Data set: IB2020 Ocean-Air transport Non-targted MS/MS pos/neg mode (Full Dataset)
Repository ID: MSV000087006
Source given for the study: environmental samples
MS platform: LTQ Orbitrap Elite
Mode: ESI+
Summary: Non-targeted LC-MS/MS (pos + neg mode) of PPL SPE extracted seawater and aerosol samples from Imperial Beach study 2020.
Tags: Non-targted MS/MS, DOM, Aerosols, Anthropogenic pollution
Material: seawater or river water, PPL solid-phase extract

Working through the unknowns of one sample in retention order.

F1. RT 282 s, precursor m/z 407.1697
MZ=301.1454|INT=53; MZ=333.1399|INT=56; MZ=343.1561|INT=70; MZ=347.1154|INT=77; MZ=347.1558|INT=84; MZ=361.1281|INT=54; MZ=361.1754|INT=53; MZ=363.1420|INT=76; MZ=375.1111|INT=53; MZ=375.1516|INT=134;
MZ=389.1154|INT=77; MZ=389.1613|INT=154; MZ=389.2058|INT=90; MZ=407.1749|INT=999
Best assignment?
Unassigned.

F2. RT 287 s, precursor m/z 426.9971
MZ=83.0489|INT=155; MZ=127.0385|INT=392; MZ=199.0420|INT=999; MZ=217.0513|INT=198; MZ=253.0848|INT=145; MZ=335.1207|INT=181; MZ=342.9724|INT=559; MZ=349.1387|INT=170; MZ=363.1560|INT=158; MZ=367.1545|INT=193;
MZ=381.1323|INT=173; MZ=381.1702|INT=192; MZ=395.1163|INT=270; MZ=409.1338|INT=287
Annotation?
Low-mass fragments fit 127.0385 C6H7O3+, 83.0489 C5H7O+.

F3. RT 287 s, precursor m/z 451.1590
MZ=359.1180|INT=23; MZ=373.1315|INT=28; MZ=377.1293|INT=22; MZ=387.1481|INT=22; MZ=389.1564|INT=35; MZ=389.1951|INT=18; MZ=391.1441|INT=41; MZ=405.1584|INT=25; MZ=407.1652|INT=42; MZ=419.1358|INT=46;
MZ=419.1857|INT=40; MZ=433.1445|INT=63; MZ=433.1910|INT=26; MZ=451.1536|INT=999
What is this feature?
Unassigned.

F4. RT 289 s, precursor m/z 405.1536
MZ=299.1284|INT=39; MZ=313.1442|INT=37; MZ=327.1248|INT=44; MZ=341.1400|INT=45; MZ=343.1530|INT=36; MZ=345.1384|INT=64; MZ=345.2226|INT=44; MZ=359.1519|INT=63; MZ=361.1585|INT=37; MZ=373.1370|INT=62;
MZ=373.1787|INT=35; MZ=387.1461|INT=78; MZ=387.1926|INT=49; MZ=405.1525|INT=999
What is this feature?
Ion formula probably C21H25O8+. Another ion of the same compound would help confirm this.

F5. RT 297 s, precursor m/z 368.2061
MZ=95.0848|INT=44 "C7H11+"; MZ=102.0543|INT=111 "C4H8NO2+"; MZ=131.1172|INT=50; MZ=155.1058|INT=74 "C9H15O2+"; MZ=290.1391|INT=40; MZ=294.1332|INT=43 "C15H20NO5+ (loss of C4H10O)"; MZ=308.1843|INT=999 "C17H26NO4+ (loss of C2H4O2)"; MZ=336.1432|INT=99; MZ=336.1798|INT=42 "C18H26NO5+ (loss of CH4O)"; MZ=350.1584|INT=69;
MZ=368.2067|INT=618 "C19H30NO6+ (precursor)"
What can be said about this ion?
C19H30NO6+; most likely C19H29NO6 as [M+H]+. No structure assigned. Estimated probability 0.85.

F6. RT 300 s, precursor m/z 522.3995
MZ=75.0410|INT=76; MZ=89.9034|INT=80; MZ=128.9992|INT=91; MZ=141.1390|INT=81; MZ=324.3252|INT=739 "C21H42NO+ (loss of C6H14O7)"; MZ=325.3274|INT=712; MZ=336.1978|INT=85; MZ=342.3347|INT=999 "C21H44NO2+ (loss of C6H12O6)"; MZ=343.3380|INT=763; MZ=355.4022|INT=89;
MZ=360.3456|INT=643 "C21H46NO3+ (loss of C6H10O5)"; MZ=361.3483|INT=568; MZ=445.1938|INT=95; MZ=477.1649|INT=86
Which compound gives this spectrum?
C27H56NO8+; most likely C27H55NO8 as [M+H]+. No structure assigned. This scan alone may not settle the call. Estimated probability 0.90.

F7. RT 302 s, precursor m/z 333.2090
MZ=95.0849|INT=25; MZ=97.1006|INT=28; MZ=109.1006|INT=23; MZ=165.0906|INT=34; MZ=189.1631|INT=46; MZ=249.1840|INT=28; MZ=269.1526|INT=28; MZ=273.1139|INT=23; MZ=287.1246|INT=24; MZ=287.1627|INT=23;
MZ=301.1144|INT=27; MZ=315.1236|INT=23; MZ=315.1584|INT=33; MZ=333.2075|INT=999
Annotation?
Low-mass fragments fit 109.1006 C8H13+, 97.1006 C7H13+, 95.0849 C7H11+.

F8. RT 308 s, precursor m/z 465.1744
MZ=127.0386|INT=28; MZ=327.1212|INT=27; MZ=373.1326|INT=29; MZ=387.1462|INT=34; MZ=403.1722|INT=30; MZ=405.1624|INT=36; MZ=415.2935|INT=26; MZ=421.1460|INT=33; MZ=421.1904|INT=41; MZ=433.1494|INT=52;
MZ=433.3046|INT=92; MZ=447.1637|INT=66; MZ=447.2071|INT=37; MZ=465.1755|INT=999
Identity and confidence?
Ion formula probably C23H29O10+. This scan alone may not settle the call.

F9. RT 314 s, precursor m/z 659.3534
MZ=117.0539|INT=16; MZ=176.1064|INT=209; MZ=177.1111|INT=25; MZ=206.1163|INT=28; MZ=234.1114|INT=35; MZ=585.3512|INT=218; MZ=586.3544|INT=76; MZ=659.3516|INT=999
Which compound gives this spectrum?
Losses from the precursor: C2H2O3 to 585.3512. Low-mass fragments fit 117.0539 C5H9O3+.

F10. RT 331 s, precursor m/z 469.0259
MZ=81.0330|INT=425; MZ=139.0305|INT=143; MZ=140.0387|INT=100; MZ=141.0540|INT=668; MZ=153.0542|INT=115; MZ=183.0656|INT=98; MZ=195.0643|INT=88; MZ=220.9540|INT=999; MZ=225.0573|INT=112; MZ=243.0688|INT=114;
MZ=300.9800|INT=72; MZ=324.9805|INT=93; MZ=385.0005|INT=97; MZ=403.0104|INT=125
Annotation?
Low-mass fragments fit 153.0542 C8H9O3+, 141.0540 C7H9O3+, 81.0330 C5H5O+.

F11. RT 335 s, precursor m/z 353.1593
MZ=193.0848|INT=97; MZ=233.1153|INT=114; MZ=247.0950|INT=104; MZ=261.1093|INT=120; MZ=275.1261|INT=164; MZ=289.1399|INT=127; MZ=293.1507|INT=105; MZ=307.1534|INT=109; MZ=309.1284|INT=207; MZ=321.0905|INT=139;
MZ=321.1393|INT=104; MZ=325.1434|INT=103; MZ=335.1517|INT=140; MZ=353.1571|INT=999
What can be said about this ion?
The ion is C18H25O7+.

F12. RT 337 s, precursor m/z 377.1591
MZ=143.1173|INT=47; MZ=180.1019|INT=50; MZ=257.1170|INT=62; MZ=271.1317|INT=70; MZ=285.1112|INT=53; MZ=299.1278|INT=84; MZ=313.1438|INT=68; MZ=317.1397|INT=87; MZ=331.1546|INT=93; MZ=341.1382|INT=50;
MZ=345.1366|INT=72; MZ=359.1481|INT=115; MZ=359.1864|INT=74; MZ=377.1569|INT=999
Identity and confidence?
The ion is C20H25O7+. This scan alone may not settle the call.

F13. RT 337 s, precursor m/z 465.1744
MZ=327.1205|INT=37 "C19H19O5+ (loss of C4H10O5)"; MZ=355.1169|INT=30 "C20H19O6+ (loss of C3H10O4)"; MZ=359.1476|INT=28 "C20H23O6+ (loss of C3H6O4)"; MZ=369.1299|INT=28; MZ=373.1276|INT=35 "C20H21O7+ (loss of C3H8O3)"; MZ=387.1428|INT=36 "C21H23O7+ (loss of C2H6O3)"; MZ=391.1779|INT=28; MZ=403.1699|INT=35; MZ=405.1534|INT=37 "C21H25O8+ (loss of C2H4O2)"; MZ=421.1809|INT=35;
MZ=433.1485|INT=65 "C22H25O9+ (loss of CH4O)"; MZ=447.1544|INT=56; MZ=447.2122|INT=42; MZ=465.1726|INT=999 "C23H29O10+ (precursor)"
Which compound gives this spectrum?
Ion formula probably C23H29O10+. Estimated probability 0.60.

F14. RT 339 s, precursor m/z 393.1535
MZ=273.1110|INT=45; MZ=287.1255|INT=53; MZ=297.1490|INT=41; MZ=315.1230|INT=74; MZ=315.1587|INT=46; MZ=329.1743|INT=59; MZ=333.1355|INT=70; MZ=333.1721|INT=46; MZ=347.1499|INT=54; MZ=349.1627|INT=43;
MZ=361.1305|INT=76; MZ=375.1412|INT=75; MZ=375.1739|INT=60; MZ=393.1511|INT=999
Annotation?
Ion formula probably C20H25O8+.

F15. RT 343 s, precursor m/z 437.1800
MZ=271.0954|INT=47 "C16H15O4+ (loss of C6H14O5)"; MZ=299.1279|INT=72; MZ=317.1370|INT=64 "C18H21O5+ (loss of C4H8O4)"; MZ=327.1206|INT=47 "C19H19O5+ (loss of C3H10O4)"; MZ=331.1529|INT=47 "C19H23O5+ (loss of C3H6O4)"; MZ=341.1359|INT=62 "C20H21O5+ (loss of C2H8O4)"; MZ=345.1333|INT=61; MZ=359.1482|INT=63 "C20H23O6+ (loss of C2H6O3)"; MZ=363.1479|INT=47; MZ=375.1783|INT=49 "C21H27O6+ (loss of CH2O3)";
MZ=393.1477|INT=59; MZ=405.1568|INT=82; MZ=419.1646|INT=97; MZ=437.1763|INT=999 "C22H29O9+ (precursor)"
Which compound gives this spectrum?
Ion formula probably C22H29O9+. Estimated probability 0.80.

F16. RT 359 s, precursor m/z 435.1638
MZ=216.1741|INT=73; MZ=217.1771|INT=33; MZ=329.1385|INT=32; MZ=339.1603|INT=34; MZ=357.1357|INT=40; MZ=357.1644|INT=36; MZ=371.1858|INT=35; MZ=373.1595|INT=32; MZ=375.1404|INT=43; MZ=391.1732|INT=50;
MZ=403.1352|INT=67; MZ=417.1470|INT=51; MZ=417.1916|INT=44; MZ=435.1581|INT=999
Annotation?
Losses from the precursor: CH4O to 403.1352, CO2 to 391.1732, C2H4O2 to 375.1404.

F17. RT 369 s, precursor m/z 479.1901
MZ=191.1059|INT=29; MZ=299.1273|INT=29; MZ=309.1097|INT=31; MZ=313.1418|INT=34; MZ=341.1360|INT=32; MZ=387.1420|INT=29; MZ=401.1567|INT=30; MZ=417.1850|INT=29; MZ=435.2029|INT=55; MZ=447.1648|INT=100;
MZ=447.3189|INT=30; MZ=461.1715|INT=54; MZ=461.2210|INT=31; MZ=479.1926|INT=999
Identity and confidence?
Unknown.

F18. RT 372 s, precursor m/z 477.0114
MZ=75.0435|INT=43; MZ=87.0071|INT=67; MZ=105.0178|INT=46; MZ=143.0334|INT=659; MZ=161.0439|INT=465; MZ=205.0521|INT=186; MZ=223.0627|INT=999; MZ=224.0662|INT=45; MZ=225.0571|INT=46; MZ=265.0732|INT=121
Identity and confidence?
Low-mass fragments fit 161.0439 C6H9O5+, 143.0334 C6H7O4+, 87.0071 C3H3O3+.

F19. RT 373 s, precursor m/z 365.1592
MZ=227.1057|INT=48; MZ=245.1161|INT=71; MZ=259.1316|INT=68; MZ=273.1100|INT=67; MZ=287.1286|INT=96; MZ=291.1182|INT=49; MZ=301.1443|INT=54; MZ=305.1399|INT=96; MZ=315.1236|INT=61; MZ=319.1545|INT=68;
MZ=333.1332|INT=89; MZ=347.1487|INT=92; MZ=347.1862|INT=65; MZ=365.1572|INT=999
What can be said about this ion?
C19H25O7+; most likely C19H24O7 as [M+H]+. No structure assigned.

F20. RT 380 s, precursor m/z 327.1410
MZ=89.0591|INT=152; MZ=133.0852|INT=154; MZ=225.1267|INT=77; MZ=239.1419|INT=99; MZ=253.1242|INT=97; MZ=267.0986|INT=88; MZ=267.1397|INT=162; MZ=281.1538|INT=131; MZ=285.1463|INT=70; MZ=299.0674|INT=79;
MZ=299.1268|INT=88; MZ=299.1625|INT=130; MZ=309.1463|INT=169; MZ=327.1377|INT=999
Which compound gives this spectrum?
Low-mass fragments fit 133.0852 C6H13O3+, 89.0591 C4H9O2+. Possible markers: 133.0852 (polyethylene glycol unit), 89.0591 (polyethylene glycol unit).

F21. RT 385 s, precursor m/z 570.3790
MZ=107.0852|INT=48 "C8H11+"; MZ=123.0798|INT=42 "C8H11O+"; MZ=128.0704|INT=51 "C6H10NO2+"; MZ=133.1011|INT=37 "C10H13+"; MZ=159.1163|INT=70 "C12H15+"; MZ=184.0734|INT=36; MZ=199.1122|INT=35; MZ=199.1331|INT=39; MZ=452.3118|INT=72 "C26H44O6+•"; MZ=470.3237|INT=371 "C29H44NO4+ (loss of C5H8O2)";
MZ=534.3734|INT=117; MZ=551.3420|INT=38; MZ=552.3826|INT=266; MZ=570.3788|INT=999 "C34H52NO6+ (precursor)"
What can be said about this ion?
Ion formula probably C34H52NO6+. This scan alone may not settle the call. Estimated probability 0.77.

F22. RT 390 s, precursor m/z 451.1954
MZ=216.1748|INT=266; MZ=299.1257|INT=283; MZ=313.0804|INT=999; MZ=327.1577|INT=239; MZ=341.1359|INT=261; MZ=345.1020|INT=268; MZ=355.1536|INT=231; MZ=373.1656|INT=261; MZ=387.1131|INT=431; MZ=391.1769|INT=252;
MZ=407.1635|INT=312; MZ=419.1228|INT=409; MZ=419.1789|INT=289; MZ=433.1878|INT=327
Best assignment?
Unassigned.

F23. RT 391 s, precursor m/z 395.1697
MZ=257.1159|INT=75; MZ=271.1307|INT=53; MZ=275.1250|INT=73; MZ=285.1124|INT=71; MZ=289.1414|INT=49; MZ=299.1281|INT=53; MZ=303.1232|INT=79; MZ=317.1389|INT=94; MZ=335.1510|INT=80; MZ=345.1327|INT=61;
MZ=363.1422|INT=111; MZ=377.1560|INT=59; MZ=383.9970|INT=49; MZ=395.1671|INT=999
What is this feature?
Ion formula probably C20H27O8+. Another ion of the same compound would help confirm this.

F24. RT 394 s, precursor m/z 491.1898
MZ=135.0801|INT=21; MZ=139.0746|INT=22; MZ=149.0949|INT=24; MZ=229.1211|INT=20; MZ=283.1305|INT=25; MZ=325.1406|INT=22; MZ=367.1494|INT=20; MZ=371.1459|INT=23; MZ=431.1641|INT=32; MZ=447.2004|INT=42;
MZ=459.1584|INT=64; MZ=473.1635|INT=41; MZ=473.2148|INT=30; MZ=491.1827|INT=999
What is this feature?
Low-mass fragments fit 135.0801 C9H11O+.

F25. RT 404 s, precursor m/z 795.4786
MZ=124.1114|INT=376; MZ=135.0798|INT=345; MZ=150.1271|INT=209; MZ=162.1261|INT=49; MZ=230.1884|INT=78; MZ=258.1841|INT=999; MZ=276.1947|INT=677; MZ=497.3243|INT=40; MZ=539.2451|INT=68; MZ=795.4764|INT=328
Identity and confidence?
Low-mass fragments fit 150.1271 C10H16N+, 135.0798 C9H11O+, 124.1114 C8H14N+.

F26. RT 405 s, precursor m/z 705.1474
MZ=283.0414|INT=175 "C10H12NaO8+"; MZ=297.0574|INT=310 "C11H14NaO8+"; MZ=301.0517|INT=579 "C10H14NaO9+"; MZ=413.0673|INT=123 "C15H18NaO12+"; MZ=427.0829|INT=999 "C16H20NaO12+"; MZ=428.0823|INT=74; MZ=431.0777|INT=886 "C15H20NaO13+"; MZ=432.0788|INT=59; MZ=443.0740|INT=45; MZ=557.1089|INT=782 "C21H26NaO16+ (loss of C5H8O5)";
MZ=558.1027|INT=71; MZ=561.1028|INT=226 "C20H26NaO17+ (loss of C6H8O4)"; MZ=705.1461|INT=821 "C26H34NaO21+ (precursor)"
Which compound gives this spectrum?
Ion formula probably C26H34NaO21+. Estimated probability 0.66.

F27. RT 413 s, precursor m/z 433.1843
MZ=327.1572|INT=25 "C20H23O4+ (loss of CH7NaO4)"; MZ=337.1765|INT=25 "C20H26NaO3+ (loss of CH4O5)"; MZ=355.1512|INT=34 "C19H24NaO5+ (loss of C2H6O3)"; MZ=355.1877|INT=28 "C20H28NaO4+ (loss of CH2O4)"; MZ=359.1472|INT=27 "C20H23O6+ (loss of CH7NaO2)"; MZ=371.1801|INT=25 "C20H28NaO5+ (loss of CH2O3)"; MZ=373.1637|INT=35 "C21H25O6+ (loss of H5NaO2)"; MZ=387.1780|INT=27; MZ=389.1907|INT=49 "C20H30NaO6+ (loss of CO2)"; MZ=401.1126|INT=39;
MZ=401.1589|INT=49; MZ=415.1663|INT=47; MZ=415.2158|INT=31; MZ=433.1829|INT=999 "C21H30NaO8+ (precursor)"
What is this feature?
Ion formula probably C21H30NaO8+. Another ion of the same compound would help confirm this. Estimated probability 0.60.

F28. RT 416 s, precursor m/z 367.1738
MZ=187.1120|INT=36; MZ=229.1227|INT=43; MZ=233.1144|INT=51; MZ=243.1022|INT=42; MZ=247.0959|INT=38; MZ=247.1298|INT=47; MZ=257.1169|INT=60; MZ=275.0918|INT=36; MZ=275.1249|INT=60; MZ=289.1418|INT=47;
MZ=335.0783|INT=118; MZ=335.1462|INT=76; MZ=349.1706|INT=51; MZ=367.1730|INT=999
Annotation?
Ion formula probably C19H27O7+. This scan alone may not settle the call.

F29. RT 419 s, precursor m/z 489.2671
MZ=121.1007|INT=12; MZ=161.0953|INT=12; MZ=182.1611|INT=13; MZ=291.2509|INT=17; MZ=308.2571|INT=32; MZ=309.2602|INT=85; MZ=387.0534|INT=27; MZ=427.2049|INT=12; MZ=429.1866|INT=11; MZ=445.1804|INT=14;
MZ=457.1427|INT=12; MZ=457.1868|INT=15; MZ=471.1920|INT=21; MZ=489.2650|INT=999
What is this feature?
The ion is C22H42NaO10+. Another ion of the same compound would help confirm this.
